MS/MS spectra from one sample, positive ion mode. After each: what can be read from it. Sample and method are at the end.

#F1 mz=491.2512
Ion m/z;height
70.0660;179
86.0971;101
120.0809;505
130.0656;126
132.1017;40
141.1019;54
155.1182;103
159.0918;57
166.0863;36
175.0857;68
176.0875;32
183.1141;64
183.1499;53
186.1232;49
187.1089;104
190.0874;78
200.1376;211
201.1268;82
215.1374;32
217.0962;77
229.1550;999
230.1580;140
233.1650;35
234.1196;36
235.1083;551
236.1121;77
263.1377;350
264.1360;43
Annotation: Ion formula probably C24H35N4O7+. Retention 3.6 min.
Peaks: 70.0660 C4H8N+ | 86.0971 C5H12N+ | 130.0656 C9H8N+ | 141.1019 C7H13N2O+ | 155.1182 C8H15N2O+ | 159.0918 C10H11N2+ | 175.0857 C10H11N2O+ | 183.1499 C10H19N2O+ | 186.1232 C8H16N3O2+ | 201.1268 C14H17O+ | 229.1550 C11H21N2O3+ | 235.1083 C12H15N2O3+

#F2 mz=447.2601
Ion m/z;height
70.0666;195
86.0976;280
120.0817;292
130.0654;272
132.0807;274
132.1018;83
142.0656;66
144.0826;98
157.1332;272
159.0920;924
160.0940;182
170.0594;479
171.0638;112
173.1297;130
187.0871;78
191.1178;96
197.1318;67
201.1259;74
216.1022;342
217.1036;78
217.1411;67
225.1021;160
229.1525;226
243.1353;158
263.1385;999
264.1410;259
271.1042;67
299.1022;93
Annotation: Ion formula probably C23H35N4O5+. Retention 3.6 min.
Peaks: 130.0654 C9H8N+ | 132.0807 C9H10N+ | 132.1018 C6H14NO2+ | 142.0656 C10H8N+ | 157.1332 C8H17N2O+ | 159.0920 C10H11N2+ | 170.0594 C11H8NO+ | 187.0871 C11H11N2O+ | 191.1178 C11H15N2O+ | 197.1318 C15H17+ | 216.1022 C13H14NO2+ | 225.1021 C14H13N2O+ | 263.1385 C14H19N2O3+ | 271.1042 C10H15N4O5+

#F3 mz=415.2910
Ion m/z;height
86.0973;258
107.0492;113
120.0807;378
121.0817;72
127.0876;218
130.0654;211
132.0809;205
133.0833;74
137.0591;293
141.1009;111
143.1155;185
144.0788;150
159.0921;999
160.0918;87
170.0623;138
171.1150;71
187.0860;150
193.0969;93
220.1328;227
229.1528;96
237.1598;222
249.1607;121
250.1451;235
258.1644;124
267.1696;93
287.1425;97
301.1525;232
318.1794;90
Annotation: Likely formula C20H38N4O5 ([M+H]+, ion C20H39N4O5+). A better scan would help confirm this. Retention 3.6 min.
Peaks: 86.0973 C5H12N+ | 107.0492 C7H7O+ | 127.0876 C6H11N2O+ | 130.0654 C9H8N+ | 132.0809 C9H10N+ | 137.0591 C8H9O2+ | 159.0921 C10H11N2+ | 187.0860 C11H11N2O+ | 193.0969 C10H13N2O2+ | 220.1328 C13H18NO2+ | 237.1598 C13H21N2O2+ | 267.1696 C14H23N2O3+

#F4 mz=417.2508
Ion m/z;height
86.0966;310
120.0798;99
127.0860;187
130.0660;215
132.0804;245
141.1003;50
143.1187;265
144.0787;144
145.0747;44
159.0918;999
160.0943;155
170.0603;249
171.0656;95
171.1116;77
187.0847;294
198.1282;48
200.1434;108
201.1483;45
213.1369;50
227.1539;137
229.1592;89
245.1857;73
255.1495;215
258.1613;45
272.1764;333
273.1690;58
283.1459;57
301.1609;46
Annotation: Tentatively CCC(C)C(NC(=O)C(NC(=O)C(N)Cc1c[nH]c2ccccc12)C(C)C)C(=O)O or a related isomer (C22H32N4O4, [M+H]+). Retention 3.6 min.
Peaks: 86.0966 C5H12N+ | 127.0860 C6H11N2O+ | 130.0660 C9H8N+ | 132.0804 C9H10N+ | 143.1187 C7H15N2O+ | 159.0918 C10H11N2+ | 170.0603 C11H8NO+ | 198.1282 C14H16N+ | 200.1434 C14H18N+ | 227.1539 C15H19N2+ | 229.1592 C16H21O+ | 245.1857 C12H25N2O3+ | 255.1495 C16H19N2O+ | 272.1764 C16H22N3O+

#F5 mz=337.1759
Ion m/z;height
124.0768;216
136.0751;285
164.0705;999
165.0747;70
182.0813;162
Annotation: Ion formula probably C17H25N2O5+. Retention 3.7 min.
Peaks: 136.0751 C8H10NO+ | 164.0705 C9H10NO2+ | 182.0813 C9H12NO3+

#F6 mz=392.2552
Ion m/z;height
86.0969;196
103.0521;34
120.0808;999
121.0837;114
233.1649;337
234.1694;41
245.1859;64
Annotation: Tentatively Phe-Leu-Ile, CCC(C)C(NC(=O)C(CC(C)C)NC(=O)C(N)Cc1ccccc1)C(=O)O or a related isomer (C21H33N3O4, [M+H]+). Likely class: Polypeptides. Retention 3.7 min.
Peaks: 86.0969 C5H12N+ | 233.1649 C14H21N2O+ | 245.1859 C12H25N2O3+

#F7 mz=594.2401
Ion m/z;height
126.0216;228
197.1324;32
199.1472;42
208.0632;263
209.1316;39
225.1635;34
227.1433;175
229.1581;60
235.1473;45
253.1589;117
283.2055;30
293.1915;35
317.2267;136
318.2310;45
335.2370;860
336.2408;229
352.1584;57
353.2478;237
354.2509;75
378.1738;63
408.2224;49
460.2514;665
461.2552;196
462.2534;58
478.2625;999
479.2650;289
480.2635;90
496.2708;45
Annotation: Likely formula C26H43NO10S2 ([M+H]+, ion C26H44NO10S2+). Retention 3.8 min.

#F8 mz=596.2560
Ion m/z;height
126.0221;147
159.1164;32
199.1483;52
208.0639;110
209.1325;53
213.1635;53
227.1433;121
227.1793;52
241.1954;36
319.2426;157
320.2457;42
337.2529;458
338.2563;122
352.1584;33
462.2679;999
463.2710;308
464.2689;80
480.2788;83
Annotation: Tentatively 3-Sulfocholyltaurine, CC(CCC(=O)NCCS(=O)(=O)O)C1CCC2C3C(O)CC4CC(OS(=O)(=O)O)CCC4(C)C3CC(O)C12C or a related isomer (C26H45NO10S2, [M+H]+). Likely class: Steroids and steroid derivatives. Retention 3.8 min.
Peaks: 126.0221 C2H8NO3S+ | 199.1483 C15H19+ | 208.0639 C7H14NO4S+ | 209.1325 C16H17+ | 213.1635 C16H21+ | 227.1433 C16H19O+ | 227.1793 C17H23+ | 319.2426 C24H31+ | 337.2529 C24H33O+ | 462.2679 C22H40NO9+ | 464.2689 C22H42NO7S+ | 480.2788 C22H42NO10+
Structure candidates for C26H45NO10S2 [M+H]+, most likely first: 0.40 3-Sulfocholyltaurine, CC(CCC(=O)NCCS(=O)(=O)O)C1CCC2C3C(O)CC4CC(OS(=O)(=O)O)CCC4(C)C3CC(O)C12C | 0.13 CC(CCC(=O)NCCS(=O)(=O)O)C1CCC2C3C(OS(=O)(=O)O)CC4CC(O)CCC4(C)C3CC(O)C12C | 0.06 CC(CCC(=O)NCCS(=O)(=O)O)C1CCC2C3C(OS(=O)(=O)O)C(O)C4CC(O)CCC4(C)C3CCC12C | 0.41 other

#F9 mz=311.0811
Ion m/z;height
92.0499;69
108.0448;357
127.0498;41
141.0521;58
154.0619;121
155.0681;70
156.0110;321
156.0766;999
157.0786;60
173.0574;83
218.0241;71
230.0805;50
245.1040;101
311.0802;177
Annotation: Likely Sulfadimethoxine, COc1cc(NS(=O)(=O)c2ccc(N)cc2)nc(OC)n1 (C12H14N4O4S, [M+H]+). Likely class: Benzene and substituted derivatives. Retention 3.9 min.
Peaks: 92.0499 C6H6N+ | 108.0448 C6H6NO+ | 127.0498 C5H7N2O2+ | 154.0619 C6H8N3O2+ | 156.0110 C6H6NO2S+ | 156.0766 C6H10N3O2+ | 218.0241 C6H8N3O4S+ | 245.1040 C12H13N4O2+ | 311.0802 C12H15N4O4S+ (precursor)
Structure candidates for C12H14N4O4S [M+H]+, most likely first: 0.79 Sulfadimethoxine, COc1cc(NS(=O)(=O)c2ccc(N)cc2)nc(OC)n1 | 0.09 sulphamoprine, COc1cc(OC)nc(NS(=O)(=O)c2ccc(N)cc2)n1 | 0.05 Sulfadoxine, COc1ncnc(NS(=O)(=O)c2ccc(N)cc2)c1OC | 0.07 other

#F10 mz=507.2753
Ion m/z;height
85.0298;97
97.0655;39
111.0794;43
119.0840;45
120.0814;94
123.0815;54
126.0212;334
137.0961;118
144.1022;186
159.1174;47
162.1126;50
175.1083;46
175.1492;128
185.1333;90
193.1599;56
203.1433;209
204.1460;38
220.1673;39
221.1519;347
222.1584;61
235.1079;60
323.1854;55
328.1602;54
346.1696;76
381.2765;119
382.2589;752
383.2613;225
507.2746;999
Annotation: Ion formula probably C23H43N2O8S+. Retention 4.0 min.
Peaks: 97.0655 C6H9O+ | 137.0961 C9H13O+ | 144.1022 C7H14NO2+ | 159.1174 C12H15+ | 162.1126 C7H16NO3+ | 175.1083 C7H15N2O3+ | 185.1333 C14H17+ | 203.1433 C14H19O+ | 235.1079 C12H15N2O3+ | 323.1854 C18H27O5+ | 346.1696 C16H28NO5S+ | 381.2765 C21H37N2O4+ | 382.2589 C21H36NO5+ | 507.2746 C23H43N2O8S+ (precursor)

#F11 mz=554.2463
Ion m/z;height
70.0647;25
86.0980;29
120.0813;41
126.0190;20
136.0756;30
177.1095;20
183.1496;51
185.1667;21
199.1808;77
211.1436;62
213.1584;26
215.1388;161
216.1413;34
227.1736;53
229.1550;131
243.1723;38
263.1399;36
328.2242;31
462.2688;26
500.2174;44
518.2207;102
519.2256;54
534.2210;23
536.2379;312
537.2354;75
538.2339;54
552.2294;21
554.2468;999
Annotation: Low-mass fragments fit 136.0756 C8H10NO+, 126.0190 C5H4NO3+, 70.0647 C4H8N+. Retention 4.0 min.

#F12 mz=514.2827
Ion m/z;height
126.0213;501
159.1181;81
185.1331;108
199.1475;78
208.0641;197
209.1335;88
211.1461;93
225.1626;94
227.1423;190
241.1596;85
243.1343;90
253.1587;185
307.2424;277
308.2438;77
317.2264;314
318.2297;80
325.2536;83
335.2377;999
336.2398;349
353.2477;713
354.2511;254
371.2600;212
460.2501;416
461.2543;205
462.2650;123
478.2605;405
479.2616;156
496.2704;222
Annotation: [M+H]+ of C26H43NO7S; best candidate, uncertain: 7-oxo-taurodeoxycholate, CC(CCC(=O)NCCS(=O)(=O)O)C1CCC2C3C(=O)CC4CC(O)CCC4(C)C3CC(O)C12C. Likely class: Steroids and steroid derivatives. Retention 4.1 min.
Peaks: 126.0213 C2H8NO3S+ | 185.1331 C14H17+ | 199.1475 C15H19+ | 208.0641 C7H14NO4S+ | 209.1335 C16H17+ | 227.1423 C16H19O+ | 241.1596 C17H21O+ | 253.1587 C18H21O+ | 307.2424 C23H31+ | 317.2264 C24H29+ | 325.2536 C23H33O+ | 335.2377 C24H31O+ | 353.2477 C24H33O2+ | 460.2501 C26H38NO4S+ | 478.2605 C26H40NO5S+
Structure candidates for C26H43NO7S [M+H]+, most likely first: 0.70 7-oxo-taurodeoxycholate, CC(CCC(=O)NCCS(=O)(=O)O)C1CCC2C3C(=O)CC4CC(O)CCC4(C)C3CC(O)C12C | 0.30 other

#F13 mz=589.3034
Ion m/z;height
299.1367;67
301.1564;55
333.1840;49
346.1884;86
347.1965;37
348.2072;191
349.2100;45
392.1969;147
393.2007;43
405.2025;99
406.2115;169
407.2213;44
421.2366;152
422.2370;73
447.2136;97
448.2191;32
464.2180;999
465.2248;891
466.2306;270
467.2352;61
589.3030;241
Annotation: Likely formula C33H40N4O6 ([M+H]+, ion C33H41N4O6+). Likely class: Tetrapyrroles and derivatives. Retention 4.6 min.
Peaks: 348.2072 C22H26N3O+ | 392.1969 C23H26N3O3+ | 405.2025 C21H29N2O6+ | 406.2115 C24H28N3O3+ | 407.2213 C26H31O4+ | 421.2366 C27H33O4+ | 464.2180 C26H30N3O5+ | 465.2248 C26H31N3O5+• | 589.3030 C33H41N4O6+ (precursor)
Structure candidates for C33H40N4O6 [M+H]+, most likely first: 0.13 CC=C1C(=CC2=NC(=Cc3[nH]c(CC4NC(=O)C(CC)=C4C)c(C)c3CCC(=O)O)C(CCC(=O)O)=C2C)NC(=O)C1C (in silico) | 0.87 other

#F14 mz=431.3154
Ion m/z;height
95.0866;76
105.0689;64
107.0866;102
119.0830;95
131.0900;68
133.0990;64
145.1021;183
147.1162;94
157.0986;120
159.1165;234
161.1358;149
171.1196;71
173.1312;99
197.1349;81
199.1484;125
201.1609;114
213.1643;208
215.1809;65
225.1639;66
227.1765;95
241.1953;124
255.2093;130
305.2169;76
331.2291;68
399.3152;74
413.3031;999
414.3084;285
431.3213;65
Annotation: Composition C27H43O4+; not identified further. A better scan would help confirm this. Retention 4.7 min.

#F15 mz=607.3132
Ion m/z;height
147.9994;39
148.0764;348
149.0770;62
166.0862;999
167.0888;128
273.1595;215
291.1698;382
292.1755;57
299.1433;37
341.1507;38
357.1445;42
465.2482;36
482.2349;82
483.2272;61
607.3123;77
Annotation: Likely formula C33H42N4O7 ([M+H]+, ion C33H43N4O7+). Likely class: Tetrapyrroles and derivatives. Retention 4.8 min.
Peaks: 148.0764 C9H10NO+ | 166.0862 C9H12NO2+ | 273.1595 C16H21N2O2+ | 291.1698 C16H23N2O3+ | 357.1445 C19H21N2O5+ | 482.2349 C31H32NO4+ | 483.2272 C30H31N2O4+ | 607.3123 C33H43N4O7+ (precursor)

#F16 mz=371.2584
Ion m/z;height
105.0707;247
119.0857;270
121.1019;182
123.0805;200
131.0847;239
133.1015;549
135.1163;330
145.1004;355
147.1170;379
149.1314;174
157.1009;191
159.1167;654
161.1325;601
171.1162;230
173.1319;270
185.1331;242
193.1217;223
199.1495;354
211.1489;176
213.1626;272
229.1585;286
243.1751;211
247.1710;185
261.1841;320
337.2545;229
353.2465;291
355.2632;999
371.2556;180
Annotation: Composition C24H35O3+; not identified further. Likely class: Steroids and steroid derivatives. Retention 4.9 min.
Peaks: 105.0707 C8H9+ | 119.0857 C9H11+ | 121.1019 C9H13+ | 123.0805 C8H11O+ | 131.0847 C10H11+ | 133.1015 C10H13+ | 135.1163 C10H15+ | 145.1004 C11H13+ | 147.1170 C11H15+ | 157.1009 C12H13+ | 159.1167 C12H15+ | 161.1325 C12H17+ | 171.1162 C13H15+ | 173.1319 C13H17+ | 185.1331 C14H17+ | 193.1217 C12H17O2+ | 211.1489 C16H19+ | 229.1585 C16H21O+ | 243.1751 C17H23O+ | 261.1841 C17H25O2+ | 353.2465 C24H33O2+ | 371.2556 C24H35O3+ (precursor)

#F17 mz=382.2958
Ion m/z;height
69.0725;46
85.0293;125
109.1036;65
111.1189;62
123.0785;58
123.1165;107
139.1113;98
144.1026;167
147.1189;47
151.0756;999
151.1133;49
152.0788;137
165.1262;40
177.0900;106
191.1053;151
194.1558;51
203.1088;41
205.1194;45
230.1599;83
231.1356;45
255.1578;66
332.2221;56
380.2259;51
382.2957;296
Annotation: Ion formula probably C22H40NO4+. Retention 5.7 min.
Peaks: 85.0293 C4H5O2+ | 123.1165 C9H15+ | 139.1113 C9H15O+ | 144.1026 C7H14NO2+ | 151.0756 C9H11O2+ | 382.2957 C22H40NO4+ (precursor)

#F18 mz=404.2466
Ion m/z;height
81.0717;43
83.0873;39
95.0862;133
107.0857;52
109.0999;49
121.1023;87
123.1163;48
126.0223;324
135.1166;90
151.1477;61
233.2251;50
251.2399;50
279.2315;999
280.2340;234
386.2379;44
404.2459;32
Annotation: Ion formula probably C20H38NO5S+. Retention 5.8 min.
Peaks: 95.0862 C7H11+ | 107.0857 C8H11+ | 123.1163 C9H15+ | 126.0223 C2H8NO3S+ | 135.1166 C10H15+ | 151.1477 C11H19+ | 279.2315 C18H31O2+ | 386.2379 C20H36NO4S+ | 404.2459 C20H38NO5S+ (precursor)

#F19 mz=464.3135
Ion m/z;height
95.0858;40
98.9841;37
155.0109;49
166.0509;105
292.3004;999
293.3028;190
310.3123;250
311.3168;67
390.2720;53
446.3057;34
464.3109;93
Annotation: Tentatively the lipid LPE O-18:2 (C23H46NO6P, [M+H]+). A better scan would help confirm this. Retention 6.8 min.
Peaks: 155.0109 C3H8O5P+ | 166.0509 C8H8NO3+ | 292.3004 C20H38N+ | 464.3109 C23H47NO6P+ (precursor)

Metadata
Source: Mus musculus
Acquired on: impact
Sample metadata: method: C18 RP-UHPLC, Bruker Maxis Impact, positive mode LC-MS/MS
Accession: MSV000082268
